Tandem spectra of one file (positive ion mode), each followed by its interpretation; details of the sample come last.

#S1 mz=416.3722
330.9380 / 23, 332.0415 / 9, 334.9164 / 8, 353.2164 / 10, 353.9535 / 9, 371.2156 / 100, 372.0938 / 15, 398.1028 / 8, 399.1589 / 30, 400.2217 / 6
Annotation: Tentative composition C24H50NO4+. Some main peaks are unassigned, so the spectrum may be mixed. RT = 59 s

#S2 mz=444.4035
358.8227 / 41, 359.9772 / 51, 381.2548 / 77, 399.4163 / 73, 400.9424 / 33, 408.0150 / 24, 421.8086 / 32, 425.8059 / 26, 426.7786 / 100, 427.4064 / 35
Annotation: Tentative composition C26H54NO4+. Some main peaks are unassigned, so the spectrum may be mixed. RT = 61 s

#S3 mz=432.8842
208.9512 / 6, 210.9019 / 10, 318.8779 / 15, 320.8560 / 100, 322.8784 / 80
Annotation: Likely inorganic or metal-containing ion. Estimated probability 0.80. RT = 74 s

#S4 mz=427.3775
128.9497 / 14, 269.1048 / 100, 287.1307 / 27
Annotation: Ion formula C26H51O4+; adduct and structure open. A better scan would help confirm this. Some main peaks are unassigned, so the spectrum may be mixed. RT = 81 s

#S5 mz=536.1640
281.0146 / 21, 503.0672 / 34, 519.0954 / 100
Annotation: Likely siloxane background ion. A better scan would help confirm this. Estimated probability 0.93. RT = 87 s

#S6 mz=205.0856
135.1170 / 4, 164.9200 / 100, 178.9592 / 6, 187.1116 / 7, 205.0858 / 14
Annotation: Likely inorganic or metal-containing ion. A better scan would help confirm this. Estimated probability 0.78. RT = 91 s

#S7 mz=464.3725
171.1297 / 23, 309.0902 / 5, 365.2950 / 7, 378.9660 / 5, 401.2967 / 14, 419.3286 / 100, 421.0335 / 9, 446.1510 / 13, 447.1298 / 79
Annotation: Tentative composition C28H50NO4+. A better scan would help confirm this. Some main peaks are unassigned, so the spectrum may be mixed. RT = 102 s

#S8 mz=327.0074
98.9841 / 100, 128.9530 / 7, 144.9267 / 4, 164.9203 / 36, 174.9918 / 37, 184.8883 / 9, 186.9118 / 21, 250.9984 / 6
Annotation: Tentative composition C9H19Cl3O4P+. RT = 119 s

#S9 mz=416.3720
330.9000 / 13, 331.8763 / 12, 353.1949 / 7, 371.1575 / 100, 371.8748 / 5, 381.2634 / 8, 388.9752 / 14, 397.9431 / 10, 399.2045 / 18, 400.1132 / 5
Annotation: Tentative composition C24H50NO4+. Some main peaks are unassigned, so the spectrum may be mixed. RT = 126 s

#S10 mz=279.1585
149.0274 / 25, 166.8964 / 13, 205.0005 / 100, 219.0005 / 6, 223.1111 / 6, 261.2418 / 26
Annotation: Tentative composition C16H23O4+. A better scan would help confirm this. Some main peaks are unassigned, so the spectrum may be mixed. RT = 152 s

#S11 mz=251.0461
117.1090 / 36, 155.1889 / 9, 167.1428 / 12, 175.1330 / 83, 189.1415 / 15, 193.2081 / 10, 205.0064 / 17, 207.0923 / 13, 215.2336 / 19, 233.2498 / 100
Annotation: Likely inorganic or metal-containing ion. A better scan would help confirm this. Estimated probability 0.78. RT = 158 s

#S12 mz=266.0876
136.0615 / 100 <C5H6N5+ (C5H6O4 lost)>, 148.0614 / 14 <C6H6N5+ (C4H6O4 lost)>, 176.0564 / 7 <C7H6N5O+ (C3H6O3 lost)>, 266.0879 / 93 <precursor>
Annotation: Tentatively Adenosine dialdehyde, Nc1ncnc2c1ncn2C(C=O)OC(C=O)CO (C10H11N5O4, [M+H]+). Estimated probability 0.54. RT = 186 s.
Possible structures for C10H11N5O4 [M+H]+ (probability): Adenosine dialdehyde, Nc1ncnc2c1ncn2C(C=O)OC(C=O)CO (54%) | 5'-dehydroadenosine, Nc1ncnc2c1ncn2C1OC(C=O)C(O)C1O (10%) | none of these (36%)

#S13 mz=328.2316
117.0727 / 4, 133.0855 / 97 <C6H13O3+ (C8H21NO4 lost)>, 177.1116 / 29 <C8H17O4+ (C6H17NO3 lost)>, 195.1219 / 9 <C8H19O5+ (C6H15NO2 lost)>, 239.1481 / 8 <C10H23O6+ (C4H11NO lost)>, 283.1745 / 100 <C12H27O7+ (C2H7N lost)>
Annotation: Likely formula C14H30O7 ([M+NH4]+, ion C14H34NO7+). Estimated probability 0.81. RT = 188 s.
Possible structures for C14H30O7 [M+NH4]+ (probability): CCOCCOCCOCCOCCOCCOCCO (29%) | none of these (71%)

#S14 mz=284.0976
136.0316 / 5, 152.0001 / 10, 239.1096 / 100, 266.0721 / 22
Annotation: Ion formula C10H14N5O5+; adduct and structure open. A better scan would help confirm this. Some main peaks are unassigned, so the spectrum may be mixed. RT = 193 s

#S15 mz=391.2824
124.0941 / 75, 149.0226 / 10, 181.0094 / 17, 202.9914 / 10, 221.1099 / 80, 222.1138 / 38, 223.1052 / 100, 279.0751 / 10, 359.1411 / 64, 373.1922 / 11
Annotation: Tentative composition C24H39O4+. A better scan would help confirm this. RT = 195 s

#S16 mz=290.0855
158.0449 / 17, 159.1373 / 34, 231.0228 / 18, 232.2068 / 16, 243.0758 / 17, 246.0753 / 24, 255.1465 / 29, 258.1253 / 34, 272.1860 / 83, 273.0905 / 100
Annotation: Likely inorganic or metal-containing ion. A better scan would help confirm this. Estimated probability 0.78. RT = 203 s

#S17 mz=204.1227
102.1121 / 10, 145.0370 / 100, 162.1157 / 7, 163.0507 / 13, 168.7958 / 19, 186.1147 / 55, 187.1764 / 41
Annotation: Tentative composition C9H18NO4+. RT = 213 s

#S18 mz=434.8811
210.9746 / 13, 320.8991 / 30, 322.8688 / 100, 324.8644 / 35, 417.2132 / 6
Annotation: Likely inorganic or metal-containing ion. A better scan would help confirm this. Estimated probability 0.78. RT = 222 s

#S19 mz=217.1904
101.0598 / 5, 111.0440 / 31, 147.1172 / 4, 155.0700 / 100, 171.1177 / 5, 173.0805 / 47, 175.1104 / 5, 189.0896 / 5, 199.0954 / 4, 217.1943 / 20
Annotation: Low-mass fragments fit 101.0598 C5H9O2+. Formula: undetermined. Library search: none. RT = 236 s

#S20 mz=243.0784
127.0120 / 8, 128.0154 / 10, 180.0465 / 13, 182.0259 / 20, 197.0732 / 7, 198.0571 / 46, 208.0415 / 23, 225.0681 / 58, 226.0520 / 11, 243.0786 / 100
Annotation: Losses from the precursor: NH3 to 226.0520, H2O to 225.0681, H2O + NH3 to 208.0415, CH3NO to 198.0571. Ranked ion formulas (unconfirmed): C10H15N2O3S+ (score 0.87, explains 67%). If right, neutral C10H14N2O3S, [M+H]+. Assuming C10H15N2O3S+: peaks explained: 226.0520 C10H12NO3S+, 225.0681 C10H13N2O2S+, 208.0415 C10H10NO2S+, 198.0571 C9H12NO2S+, 197.0732 C9H13N2OS+, 182.0259 C8H8NO2S+, 180.0465 C9H10NOS+, 128.0154 C5H6NOS+. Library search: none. RT = 244 s

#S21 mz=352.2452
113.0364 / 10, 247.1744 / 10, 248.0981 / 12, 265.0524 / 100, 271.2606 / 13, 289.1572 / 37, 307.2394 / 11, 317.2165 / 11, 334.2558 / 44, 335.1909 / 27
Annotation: Tentative composition C18H35NNaO4+. This ion alone may not settle the call. RT = 270 s

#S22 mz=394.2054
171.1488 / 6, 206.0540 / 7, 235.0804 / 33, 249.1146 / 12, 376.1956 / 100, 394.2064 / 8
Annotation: Losses from the precursor: H2O to 376.1956. Low-mass fragments fit 171.1488 C9H19N2O+. Formula: undetermined. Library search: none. RT = 270 s

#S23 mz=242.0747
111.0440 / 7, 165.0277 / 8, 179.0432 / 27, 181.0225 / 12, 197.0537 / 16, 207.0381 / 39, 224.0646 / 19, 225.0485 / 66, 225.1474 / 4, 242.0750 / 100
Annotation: Tentative composition C12H15ClNO2+. The selected precursor is its M+2 isotope peak. RT = 275 s

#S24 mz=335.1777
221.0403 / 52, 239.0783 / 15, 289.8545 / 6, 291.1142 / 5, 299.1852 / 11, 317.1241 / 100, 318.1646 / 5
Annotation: Ion formula C18H27N2O2S+; adduct and structure open. A better scan would help confirm this. RT = 280 s

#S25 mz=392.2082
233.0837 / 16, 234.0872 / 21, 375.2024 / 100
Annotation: Tentative composition C21H31ClN3O2+. This ion alone may not settle the call. Some main peaks are unassigned, so the spectrum may be mixed. RT = 282 s

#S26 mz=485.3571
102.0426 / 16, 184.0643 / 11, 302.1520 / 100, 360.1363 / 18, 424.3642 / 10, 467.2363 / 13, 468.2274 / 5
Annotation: Ion formula C26H49N2O6+; adduct and structure open. A better scan would help confirm this. Some main peaks are unassigned, so the spectrum may be mixed. RT = 300 s

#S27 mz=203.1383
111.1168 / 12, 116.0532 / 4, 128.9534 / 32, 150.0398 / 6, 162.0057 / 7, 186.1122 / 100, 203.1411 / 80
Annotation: Losses from the precursor: NH3 to 186.1122. Formula: undetermined. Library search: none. RT = 301 s

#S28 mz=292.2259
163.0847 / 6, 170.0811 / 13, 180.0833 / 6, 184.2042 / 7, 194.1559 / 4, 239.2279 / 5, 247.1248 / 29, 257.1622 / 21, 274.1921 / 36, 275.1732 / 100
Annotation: Tentative composition C18H30NO2+. Some main peaks are unassigned, so the spectrum may be mixed. RT = 306 s

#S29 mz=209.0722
125.0149 / 100 <C7H6Cl+ (C5H8O lost)>, 127.0120 / 11, 138.9939 / 4 <C7H4ClO+ (C5H10 lost)>, 141.0098 / 56 <C7H6ClO+ (C5H8 lost)>, 163.0306 / 9 <C10H8Cl+ (C2H6O lost)>, 165.0462 / 5 <C10H10Cl+ (C2H4O lost)>, 181.0586 / 10, 191.0616 / 44 <C12H12Cl+ (H2O lost)>, 192.1377 / 35, 209.0716 / 39 <precursor>
Annotation: Likely formula C12H13ClO ([M+H]+, ion C12H14ClO+). Estimated probability 0.85. RT = 314 s.
Possible structures for C12H13ClO [M+H]+ (probability): (2-chlorophenyl)-cyclopentylmethanone, O=C(c1ccccc1Cl)C1CCCC1 (5%) | 2-(2-chlorophenyl)cyclohexan-1-one, O=C1CCCCC1c1ccccc1Cl (3%) | (4-chlorophenyl)-cyclopentylmethanone, O=C(c1ccc(Cl)cc1)C1CCCC1 (3%) | none of these (89%)

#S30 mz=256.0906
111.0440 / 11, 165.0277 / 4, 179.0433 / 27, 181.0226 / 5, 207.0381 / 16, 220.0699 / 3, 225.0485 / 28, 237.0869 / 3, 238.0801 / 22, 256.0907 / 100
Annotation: Losses from the precursor: H2O to 238.0801, CH5N to 225.0485, 2 H2O to 220.0699, C3H9NO2 to 165.0277. Formula: undetermined. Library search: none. RT = 316 s

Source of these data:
Source: Mus musculus
Mass spectrometer: LTQ Orbitrap Velos
Extract: MPLEx chloroform/methanol, lipid phase
Treatment: West Nile virus E218A mutant
Method: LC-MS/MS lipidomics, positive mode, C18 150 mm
Strain: C57BL/6J
Material: brain cortex
Time: 4 days
Dataset: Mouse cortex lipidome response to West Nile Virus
Keywords: omics, lipidomics, WNV
